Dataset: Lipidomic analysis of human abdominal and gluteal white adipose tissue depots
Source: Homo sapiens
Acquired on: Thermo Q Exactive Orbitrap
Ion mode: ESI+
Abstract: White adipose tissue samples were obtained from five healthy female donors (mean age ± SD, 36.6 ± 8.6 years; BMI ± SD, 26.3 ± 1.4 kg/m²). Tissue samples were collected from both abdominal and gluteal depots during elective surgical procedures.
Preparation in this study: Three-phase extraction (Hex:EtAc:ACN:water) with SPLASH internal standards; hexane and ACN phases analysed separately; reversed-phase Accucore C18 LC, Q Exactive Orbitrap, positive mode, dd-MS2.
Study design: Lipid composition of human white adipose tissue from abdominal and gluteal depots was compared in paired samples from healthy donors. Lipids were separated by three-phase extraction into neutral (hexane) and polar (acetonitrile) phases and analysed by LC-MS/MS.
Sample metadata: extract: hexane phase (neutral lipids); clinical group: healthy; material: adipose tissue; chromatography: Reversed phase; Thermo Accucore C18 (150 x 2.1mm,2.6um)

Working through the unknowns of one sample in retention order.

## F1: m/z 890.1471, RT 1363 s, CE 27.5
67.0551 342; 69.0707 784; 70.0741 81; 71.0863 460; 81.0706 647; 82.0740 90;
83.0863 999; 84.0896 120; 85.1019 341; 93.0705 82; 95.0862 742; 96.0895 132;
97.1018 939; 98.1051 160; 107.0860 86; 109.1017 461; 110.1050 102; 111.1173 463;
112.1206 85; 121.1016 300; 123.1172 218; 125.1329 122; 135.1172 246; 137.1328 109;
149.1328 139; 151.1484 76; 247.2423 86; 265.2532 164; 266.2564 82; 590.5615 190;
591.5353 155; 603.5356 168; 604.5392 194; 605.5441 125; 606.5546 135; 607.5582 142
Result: By mass alone: 151.1484 C11H19+, 125.1329 C9H17+, 111.1173 C8H15+, 109.1017 C8H13+, 107.0860 C8H11+, 97.1018 C7H13+, 95.0862 C7H11+, 93.0705 C7H9+, 85.1019 C6H13+, 83.0863 C6H11+, 81.0706 C6H9+, 71.0863 C5H11+, 69.0707 C5H9+, 67.0551 C5H7+. The spectrum may be mixed.

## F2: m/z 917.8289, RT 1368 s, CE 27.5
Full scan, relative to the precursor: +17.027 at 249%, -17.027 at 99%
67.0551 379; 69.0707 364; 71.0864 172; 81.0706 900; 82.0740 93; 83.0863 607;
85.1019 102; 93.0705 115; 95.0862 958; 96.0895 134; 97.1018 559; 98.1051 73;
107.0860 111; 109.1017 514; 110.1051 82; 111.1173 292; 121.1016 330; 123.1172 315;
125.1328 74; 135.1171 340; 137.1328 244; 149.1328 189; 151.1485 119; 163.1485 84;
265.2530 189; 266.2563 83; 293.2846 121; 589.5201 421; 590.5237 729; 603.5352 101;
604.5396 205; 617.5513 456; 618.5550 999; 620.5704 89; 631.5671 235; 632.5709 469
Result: The ion is C57H109N2O6+. This ion alone may not settle the call. (p = 0.93).
Annotated peaks: m/z 67.0551 C5H7+; m/z 69.0707 C5H9+; m/z 71.0864 C5H11+; m/z 81.0706 C6H9+; m/z 83.0863 C6H11+; m/z 85.1019 C6H13+; m/z 93.0705 C7H9+; m/z 95.0862 C7H11+; m/z 97.1018 C7H13+; m/z 107.0860 C8H11+; m/z 109.1017 C8H13+; m/z 111.1173 C8H15+; m/z 125.1328 C9H17+; m/z 151.1485 C11H19+; m/z 163.1485 C12H19+; m/z 265.2530 C18H33O+; m/z 293.2846 C20H37O+; m/z 603.5352 C34H71N2O6+

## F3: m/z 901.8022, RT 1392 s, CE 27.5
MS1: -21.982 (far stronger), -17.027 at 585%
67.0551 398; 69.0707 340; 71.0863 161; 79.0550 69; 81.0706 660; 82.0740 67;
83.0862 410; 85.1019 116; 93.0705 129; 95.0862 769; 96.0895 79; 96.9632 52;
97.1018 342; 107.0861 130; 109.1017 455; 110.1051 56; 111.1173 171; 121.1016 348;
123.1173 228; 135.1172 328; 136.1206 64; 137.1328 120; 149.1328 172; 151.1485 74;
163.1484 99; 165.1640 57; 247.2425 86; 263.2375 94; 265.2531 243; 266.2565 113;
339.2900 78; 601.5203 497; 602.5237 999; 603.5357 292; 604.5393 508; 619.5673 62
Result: By mass alone: 165.1640 C12H21+, 163.1484 C12H19+, 151.1485 C11H19+, 111.1173 C8H15+, 109.1017 C8H13+, 107.0861 C8H11+, 97.1018 C7H13+, 95.0862 C7H11+, 93.0705 C7H9+, 85.1019 C6H13+, 83.0862 C6H11+, 81.0706 C6H9+, 79.0550 C6H7+, 71.0863 C5H11+, 69.0707 C5H9+, 67.0551 C5H7+.

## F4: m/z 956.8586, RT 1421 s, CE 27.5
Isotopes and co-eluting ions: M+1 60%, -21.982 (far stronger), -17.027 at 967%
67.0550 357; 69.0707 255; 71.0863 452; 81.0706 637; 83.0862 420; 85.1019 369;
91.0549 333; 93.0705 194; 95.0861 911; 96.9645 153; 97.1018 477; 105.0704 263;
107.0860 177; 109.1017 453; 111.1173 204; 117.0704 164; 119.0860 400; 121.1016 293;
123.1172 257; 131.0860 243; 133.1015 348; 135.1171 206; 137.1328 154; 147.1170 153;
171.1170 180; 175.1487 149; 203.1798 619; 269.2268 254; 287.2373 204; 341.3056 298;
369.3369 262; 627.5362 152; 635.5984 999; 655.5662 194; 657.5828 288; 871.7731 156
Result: By mass alone: 147.1170 C11H15+, 133.1015 C10H13+, 131.0860 C10H11+, 119.0860 C9H11+, 117.0704 C9H9+, 111.1173 C8H15+, 109.1017 C8H13+, 107.0860 C8H11+, 105.0704 C8H9+, 97.1018 C7H13+, 95.0861 C7H11+, 93.0705 C7H9+, 91.0549 C7H7+, 85.1019 C6H13+, 83.0862 C6H11+, 81.0706 C6H9+, 71.0863 C5H11+, 69.0707 C5H9+, 67.0550 C5H7+.

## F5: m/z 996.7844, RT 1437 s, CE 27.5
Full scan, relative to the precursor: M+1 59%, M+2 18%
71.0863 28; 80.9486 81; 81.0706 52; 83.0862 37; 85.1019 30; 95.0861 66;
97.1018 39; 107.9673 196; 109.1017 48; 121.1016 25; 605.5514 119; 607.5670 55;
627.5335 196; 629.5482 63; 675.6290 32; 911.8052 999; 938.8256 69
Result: By mass alone: 95.0861 C7H11+, 81.0706 C6H9+.

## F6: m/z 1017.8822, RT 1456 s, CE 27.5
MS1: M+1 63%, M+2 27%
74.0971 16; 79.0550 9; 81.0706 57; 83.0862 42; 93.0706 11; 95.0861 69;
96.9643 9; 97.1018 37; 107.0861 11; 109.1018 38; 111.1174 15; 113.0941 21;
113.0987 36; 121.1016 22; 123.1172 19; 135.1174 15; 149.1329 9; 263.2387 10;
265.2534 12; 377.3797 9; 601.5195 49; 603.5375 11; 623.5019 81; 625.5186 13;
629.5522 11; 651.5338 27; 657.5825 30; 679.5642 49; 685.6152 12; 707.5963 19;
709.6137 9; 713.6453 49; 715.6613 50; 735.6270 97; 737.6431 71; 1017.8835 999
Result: The ion is C65H118NaO6+. Class: Glycerolipids. This ion alone may not settle the call. (p = 0.97).
Annotated peaks: m/z 79.0550 C6H7+; m/z 81.0706 C6H9+; m/z 83.0862 C6H11+; m/z 93.0706 C7H9+; m/z 95.0861 C7H11+; m/z 97.1018 C7H13+; m/z 107.0861 C8H11+; m/z 109.1018 C8H13+; m/z 111.1174 C8H15+; m/z 263.2387 C18H31O+; m/z 265.2534 C18H33O+; m/z 377.3797 C26H49O+; m/z 601.5195 C37H70NaO4+; m/z 603.5375 C39H71O4+; m/z 623.5019 C39H68NaO4+; m/z 625.5186 C39H70NaO4+; m/z 651.5338 C41H72NaO4+; m/z 657.5825 C41H78NaO4+; m/z 707.5963 C45H80NaO4+; m/z 709.6137 C45H82NaO4+; m/z 737.6431 C47H86NaO4+; m/z 1017.8835 C65H118NaO6+ precursor

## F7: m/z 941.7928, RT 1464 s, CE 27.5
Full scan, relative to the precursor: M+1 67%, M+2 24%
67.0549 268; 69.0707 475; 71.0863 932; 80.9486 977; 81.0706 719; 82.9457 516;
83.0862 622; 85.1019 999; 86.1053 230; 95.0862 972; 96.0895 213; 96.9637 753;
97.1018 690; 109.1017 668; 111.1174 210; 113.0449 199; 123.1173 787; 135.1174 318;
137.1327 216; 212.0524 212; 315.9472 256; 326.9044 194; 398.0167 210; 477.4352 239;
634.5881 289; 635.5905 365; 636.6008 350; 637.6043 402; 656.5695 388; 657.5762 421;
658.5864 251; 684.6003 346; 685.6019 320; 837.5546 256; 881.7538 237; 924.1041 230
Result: Ion formula probably C58H110KO6+.
Annotated peaks: m/z 67.0549 C5H7+; m/z 69.0707 C5H9+; m/z 71.0863 C5H11+; m/z 81.0706 C6H9+; m/z 83.0862 C6H11+; m/z 85.1019 C6H13+; m/z 95.0862 C7H11+; m/z 97.1018 C7H13+; m/z 109.1017 C8H13+; m/z 111.1174 C8H15+; m/z 635.5905 C43H80K+

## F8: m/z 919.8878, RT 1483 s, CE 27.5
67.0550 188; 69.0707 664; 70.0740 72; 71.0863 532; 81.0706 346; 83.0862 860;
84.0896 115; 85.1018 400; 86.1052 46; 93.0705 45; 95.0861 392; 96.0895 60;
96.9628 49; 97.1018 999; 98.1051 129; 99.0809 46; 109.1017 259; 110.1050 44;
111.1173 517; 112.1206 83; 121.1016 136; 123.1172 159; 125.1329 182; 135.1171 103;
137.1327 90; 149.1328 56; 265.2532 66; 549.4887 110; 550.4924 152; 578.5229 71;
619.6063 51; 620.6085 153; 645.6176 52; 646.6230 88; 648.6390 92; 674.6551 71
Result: By mass alone: 125.1329 C9H17+, 111.1173 C8H15+, 109.1017 C8H13+, 97.1018 C7H13+, 95.0861 C7H11+, 85.1018 C6H13+, 83.0862 C6H11+, 81.0706 C6H9+, 71.0863 C5H11+, 69.0707 C5H9+, 67.0550 C5H7+.

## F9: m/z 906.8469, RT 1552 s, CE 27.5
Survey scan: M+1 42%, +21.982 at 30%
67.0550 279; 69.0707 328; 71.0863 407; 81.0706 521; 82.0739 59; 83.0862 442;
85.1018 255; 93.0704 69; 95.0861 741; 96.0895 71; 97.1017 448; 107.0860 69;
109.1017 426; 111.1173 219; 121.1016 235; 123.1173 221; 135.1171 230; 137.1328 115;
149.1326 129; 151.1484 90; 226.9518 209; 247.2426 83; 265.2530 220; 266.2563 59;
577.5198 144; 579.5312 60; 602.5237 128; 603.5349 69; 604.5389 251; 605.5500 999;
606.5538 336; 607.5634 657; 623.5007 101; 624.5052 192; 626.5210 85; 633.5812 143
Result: The ion is C57H112NO6+. Class: Glycerolipids. (p = 1.00).
Annotated peaks: m/z 67.0550 C5H7+; m/z 69.0707 C5H9+; m/z 71.0863 C5H11+; m/z 81.0706 C6H9+; m/z 83.0862 C6H11+; m/z 85.1018 C6H13+; m/z 93.0704 C7H9+; m/z 95.0861 C7H11+; m/z 97.1017 C7H13+; m/z 107.0860 C8H11+; m/z 109.1017 C8H13+; m/z 111.1173 C8H15+; m/z 151.1484 C11H19+; m/z 247.2426 C18H31+; m/z 265.2530 C18H33O+; m/z 577.5198 C37H69O4+

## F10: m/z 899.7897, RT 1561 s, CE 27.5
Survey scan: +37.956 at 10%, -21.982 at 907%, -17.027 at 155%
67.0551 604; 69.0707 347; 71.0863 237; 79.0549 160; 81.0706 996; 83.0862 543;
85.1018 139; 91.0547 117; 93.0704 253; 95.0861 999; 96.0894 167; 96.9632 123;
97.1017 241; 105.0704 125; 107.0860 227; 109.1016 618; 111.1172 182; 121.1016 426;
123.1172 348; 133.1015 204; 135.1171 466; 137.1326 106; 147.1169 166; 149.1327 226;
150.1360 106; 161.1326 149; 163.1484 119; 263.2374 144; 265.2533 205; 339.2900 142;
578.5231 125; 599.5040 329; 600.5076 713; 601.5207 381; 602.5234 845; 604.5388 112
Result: Ion formula probably C57H104NO6+.

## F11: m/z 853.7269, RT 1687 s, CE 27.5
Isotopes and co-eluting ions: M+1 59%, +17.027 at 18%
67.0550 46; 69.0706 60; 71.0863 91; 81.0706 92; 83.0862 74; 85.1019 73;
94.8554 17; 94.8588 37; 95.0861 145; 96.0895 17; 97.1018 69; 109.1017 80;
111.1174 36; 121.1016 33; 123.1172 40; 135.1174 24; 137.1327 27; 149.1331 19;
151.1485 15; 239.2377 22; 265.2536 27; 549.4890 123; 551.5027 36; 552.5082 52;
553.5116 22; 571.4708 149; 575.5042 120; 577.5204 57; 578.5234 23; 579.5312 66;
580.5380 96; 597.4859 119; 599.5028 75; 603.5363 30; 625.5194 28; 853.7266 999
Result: Ion formula probably C53H98NaO6+.
Annotated peaks: m/z 67.0550 C5H7+; m/z 69.0706 C5H9+; m/z 71.0863 C5H11+; m/z 81.0706 C6H9+; m/z 83.0862 C6H11+; m/z 85.1019 C6H13+; m/z 95.0861 C7H11+; m/z 97.1018 C7H13+; m/z 109.1017 C8H13+; m/z 111.1174 C8H15+; m/z 151.1485 C11H19+; m/z 239.2377 C16H31O+; m/z 265.2536 C18H33O+; m/z 551.5027 C33H68NaO4+; m/z 571.4708 C35H64NaO4+; m/z 599.5028 C37H68NaO4+; m/z 625.5194 C39H70NaO4+; m/z 853.7266 C53H98NaO6+ precursor

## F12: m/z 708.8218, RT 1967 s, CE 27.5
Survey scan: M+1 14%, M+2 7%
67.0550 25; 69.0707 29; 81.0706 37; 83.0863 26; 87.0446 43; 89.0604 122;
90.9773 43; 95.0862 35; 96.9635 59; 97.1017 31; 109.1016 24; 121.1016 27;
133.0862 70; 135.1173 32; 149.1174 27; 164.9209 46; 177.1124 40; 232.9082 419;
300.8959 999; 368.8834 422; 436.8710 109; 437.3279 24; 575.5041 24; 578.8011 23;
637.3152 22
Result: By mass alone: 133.0862 C6H13O3+, 89.0604 C4H9O2+.

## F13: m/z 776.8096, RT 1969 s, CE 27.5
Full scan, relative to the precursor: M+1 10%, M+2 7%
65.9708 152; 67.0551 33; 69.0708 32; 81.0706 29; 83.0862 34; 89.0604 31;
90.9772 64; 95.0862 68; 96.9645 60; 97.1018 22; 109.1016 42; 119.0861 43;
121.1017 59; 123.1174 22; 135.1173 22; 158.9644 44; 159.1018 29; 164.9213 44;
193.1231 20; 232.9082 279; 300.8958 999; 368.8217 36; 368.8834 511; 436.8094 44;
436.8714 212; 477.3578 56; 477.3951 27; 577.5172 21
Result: By mass alone: 95.0862 C7H11+.

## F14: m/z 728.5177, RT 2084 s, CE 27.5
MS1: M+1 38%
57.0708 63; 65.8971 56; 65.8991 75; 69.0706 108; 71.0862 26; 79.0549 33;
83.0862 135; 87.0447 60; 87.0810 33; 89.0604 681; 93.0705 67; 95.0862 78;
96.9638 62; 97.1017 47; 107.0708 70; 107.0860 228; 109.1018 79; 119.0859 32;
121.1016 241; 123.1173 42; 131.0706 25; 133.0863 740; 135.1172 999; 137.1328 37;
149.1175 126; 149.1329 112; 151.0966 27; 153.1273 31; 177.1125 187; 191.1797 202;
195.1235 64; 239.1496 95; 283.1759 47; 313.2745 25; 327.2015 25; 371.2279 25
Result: Ion formula probably C36H74NO13+. This spectrum alone may not be enough to confirm it. (p = 0.81).
Annotated peaks: m/z 57.0708 C4H9+; m/z 69.0706 C5H9+; m/z 83.0862 C6H11+; m/z 87.0447 C4H7O2+; m/z 89.0604 C4H9O2+; m/z 93.0705 C7H9+; m/z 95.0862 C7H11+; m/z 97.1017 C7H13+; m/z 107.0708 C4H11O3+; m/z 107.0860 C8H11+; m/z 109.1018 C8H13+; m/z 133.0863 C6H13O3+; m/z 177.1125 C8H17O4+; m/z 191.1797 C14H23+; m/z 195.1235 C8H19O5+; m/z 239.1496 C10H23O6+; m/z 283.1759 C12H27O7+
Candidates for C36H70O13 [M+NH4]+, with the chance of each: CCCCCCCCCC(=O)OCCOCCOCCOCCOCCOCCOCCOCCOCCOCCOC(=O)CCCCC (0.12); CCCCC(CC)C(=O)OCCOCCOCCOCCOCCOCCOCCOCCOCCOCCOC(=O)C(CC)CCCC (0.08); CCCCCCCC(=O)OCCOCCOCCOCCOCCOCCOCCOCCOCCOCCOC(=O)C(CC)CCCC (0.04); not listed (0.76)
